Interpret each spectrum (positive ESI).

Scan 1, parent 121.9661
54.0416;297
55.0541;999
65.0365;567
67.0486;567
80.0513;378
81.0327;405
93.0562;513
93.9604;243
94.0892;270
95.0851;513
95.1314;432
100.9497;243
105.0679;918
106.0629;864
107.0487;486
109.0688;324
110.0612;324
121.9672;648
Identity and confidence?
Unknown. Retention 844 s.

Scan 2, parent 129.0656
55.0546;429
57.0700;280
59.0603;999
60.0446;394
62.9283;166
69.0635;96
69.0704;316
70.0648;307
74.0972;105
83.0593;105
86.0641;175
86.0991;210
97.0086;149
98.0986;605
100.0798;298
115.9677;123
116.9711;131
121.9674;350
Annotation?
Ion C5H9N2O2+, likely [M+H]+ of C5H8N2O2; structure open. Retention 844 s.

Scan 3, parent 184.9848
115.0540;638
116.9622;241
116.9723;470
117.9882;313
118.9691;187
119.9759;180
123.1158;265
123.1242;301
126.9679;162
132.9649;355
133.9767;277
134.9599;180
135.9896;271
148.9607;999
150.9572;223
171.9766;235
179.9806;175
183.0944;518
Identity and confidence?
Likely inorganic or metal-containing ion. A better scan would help confirm this. Retention 846 s.

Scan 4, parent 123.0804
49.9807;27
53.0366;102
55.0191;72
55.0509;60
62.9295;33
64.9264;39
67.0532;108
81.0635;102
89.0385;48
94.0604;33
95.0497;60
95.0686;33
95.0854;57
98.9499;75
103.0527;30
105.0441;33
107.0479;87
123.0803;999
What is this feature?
Ion formula C8H11O+; adduct and structure open. Retention 857 s.

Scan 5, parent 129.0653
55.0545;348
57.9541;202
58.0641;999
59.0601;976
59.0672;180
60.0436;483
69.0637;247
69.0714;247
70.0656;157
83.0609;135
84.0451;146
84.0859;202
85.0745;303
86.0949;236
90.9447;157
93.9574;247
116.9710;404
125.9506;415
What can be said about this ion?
Ion C5H9N2O2+, likely [M+H]+ of C5H8N2O2; structure open. Retention 878 s.
Candidates for C5H8N2O2 [M+H]+, with the chance of each: 1-methyldiazinane-3,5-dione, CN1CC(=O)CC(=O)N1 (0.11); 4-methyl-3-methylidene-1,2,4-oxadiazinan-6-one, C=C1NOC(=O)CN1C (0.03); 5,5-Dimethylhydantoin, CC1(C)NC(=O)NC1=O (0.03); other (0.83)
Assigned peaks: 84.0451 C4H6NO+; 83.0609 C4H7N2+; 70.0656 C4H8N+; 60.0436 C2H6NO+; 59.0601 C2H7N2+; 58.0641 C3H8N+; 55.0545 C4H7+

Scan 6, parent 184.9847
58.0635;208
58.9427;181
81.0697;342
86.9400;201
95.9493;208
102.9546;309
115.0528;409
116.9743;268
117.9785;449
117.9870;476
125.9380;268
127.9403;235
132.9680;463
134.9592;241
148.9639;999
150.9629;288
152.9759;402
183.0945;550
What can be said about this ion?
Likely inorganic or metal-containing ion. Retention 880 s.

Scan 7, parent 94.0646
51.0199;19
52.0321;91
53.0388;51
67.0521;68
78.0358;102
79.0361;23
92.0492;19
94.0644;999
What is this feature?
Ion formula C6H8N+; adduct and structure open. A better scan would help confirm this. Retention 883 s.

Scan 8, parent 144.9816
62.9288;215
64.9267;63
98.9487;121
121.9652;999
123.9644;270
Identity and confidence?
Likely inorganic or metal-containing ion. Retention 886 s.

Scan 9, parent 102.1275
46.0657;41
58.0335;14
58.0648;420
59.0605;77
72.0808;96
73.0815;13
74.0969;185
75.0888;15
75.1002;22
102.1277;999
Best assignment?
Likely Triethylamine, CCN(CC)CC (C6H15N, [M+H]+). Likely class: Organonitrogen compounds. Retention 887 s.
Candidates for C6H15N [M+H]+, with the chance of each: Triethylamine, CCN(CC)CC (0.82); other (0.18)
Assigned peaks: 102.1277 precursor; 74.0969 C4H12N+; 72.0808 C4H10N+; 58.0648 C3H8N+; 46.0657 C2H8N+

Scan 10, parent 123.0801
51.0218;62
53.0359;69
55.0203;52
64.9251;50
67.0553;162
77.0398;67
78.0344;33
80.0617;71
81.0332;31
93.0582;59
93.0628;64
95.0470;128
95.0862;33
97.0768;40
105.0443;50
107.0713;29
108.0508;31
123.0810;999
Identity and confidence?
Ion formula C8H11O+; adduct and structure open. Retention 893 s.

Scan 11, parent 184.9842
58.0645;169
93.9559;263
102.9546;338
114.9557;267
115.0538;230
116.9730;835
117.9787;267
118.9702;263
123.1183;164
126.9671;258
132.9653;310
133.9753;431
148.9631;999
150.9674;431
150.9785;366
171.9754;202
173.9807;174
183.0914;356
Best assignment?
Likely inorganic or metal-containing ion. Retention 904 s.

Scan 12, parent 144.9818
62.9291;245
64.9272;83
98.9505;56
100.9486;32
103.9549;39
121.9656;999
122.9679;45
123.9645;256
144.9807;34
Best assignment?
Likely inorganic or metal-containing ion. Retention 908 s.

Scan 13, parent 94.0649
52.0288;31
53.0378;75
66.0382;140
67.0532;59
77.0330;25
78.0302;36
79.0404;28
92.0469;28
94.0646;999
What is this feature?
Ion formula C6H8N+; adduct and structure open. Retention 919 s.

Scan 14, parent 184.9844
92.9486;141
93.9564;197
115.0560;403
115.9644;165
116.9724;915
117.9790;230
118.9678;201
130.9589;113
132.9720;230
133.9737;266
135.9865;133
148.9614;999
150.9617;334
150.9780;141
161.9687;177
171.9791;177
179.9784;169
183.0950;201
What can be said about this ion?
Likely inorganic or metal-containing ion. Retention 926 s.

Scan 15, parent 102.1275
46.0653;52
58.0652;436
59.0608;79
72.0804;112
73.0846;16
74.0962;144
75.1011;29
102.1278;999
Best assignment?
Likely Triethylamine, CCN(CC)CC (C6H15N, [M+H]+). Likely class: Organonitrogen compounds. Retention 932 s.
Candidates for C6H15N [M+H]+, with the chance of each: Triethylamine, CCN(CC)CC (0.82); other (0.18)
Assigned peaks: 102.1278 precursor; 74.0962 C4H12N+; 72.0804 C4H10N+; 58.0652 C3H8N+; 46.0653 C2H8N+

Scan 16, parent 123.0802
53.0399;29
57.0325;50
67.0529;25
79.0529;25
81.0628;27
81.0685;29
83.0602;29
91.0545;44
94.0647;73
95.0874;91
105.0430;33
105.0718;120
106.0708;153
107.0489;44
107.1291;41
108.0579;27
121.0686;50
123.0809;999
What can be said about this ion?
Ion formula C8H11O+; adduct and structure open. Retention 942 s.

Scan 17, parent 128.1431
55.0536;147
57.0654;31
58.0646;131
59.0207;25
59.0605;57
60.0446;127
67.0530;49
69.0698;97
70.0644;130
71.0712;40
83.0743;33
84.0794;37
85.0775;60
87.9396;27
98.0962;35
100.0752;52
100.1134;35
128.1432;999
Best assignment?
Ion formula C8H18N+; adduct and structure open. A better scan would help confirm this. Retention 960 s.

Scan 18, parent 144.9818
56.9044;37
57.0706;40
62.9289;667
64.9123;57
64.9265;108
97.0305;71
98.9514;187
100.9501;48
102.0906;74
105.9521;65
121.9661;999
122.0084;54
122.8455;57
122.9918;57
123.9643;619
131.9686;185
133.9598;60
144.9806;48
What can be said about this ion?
Likely inorganic or metal-containing ion. Retention 960 s.

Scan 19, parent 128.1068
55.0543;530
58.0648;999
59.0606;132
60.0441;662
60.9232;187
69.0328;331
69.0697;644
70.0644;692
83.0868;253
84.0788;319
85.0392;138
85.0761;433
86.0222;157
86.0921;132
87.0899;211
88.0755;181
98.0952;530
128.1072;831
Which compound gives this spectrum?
Ion C7H14NO+, likely [M+H]+ of C7H13NO; structure open. Retention 961 s.
Assigned peaks: 128.1072 precursor; 88.0755 C4H10NO+; 70.0644 C4H8N+; 69.0697 C5H9+; 69.0328 C4H5O+; 60.0441 C2H6NO+; 58.0648 C3H8N+; 55.0543 C4H7+

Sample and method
Organism: Dictyotales
MS platform: UHPLC-ESI-MS qTof
Preparation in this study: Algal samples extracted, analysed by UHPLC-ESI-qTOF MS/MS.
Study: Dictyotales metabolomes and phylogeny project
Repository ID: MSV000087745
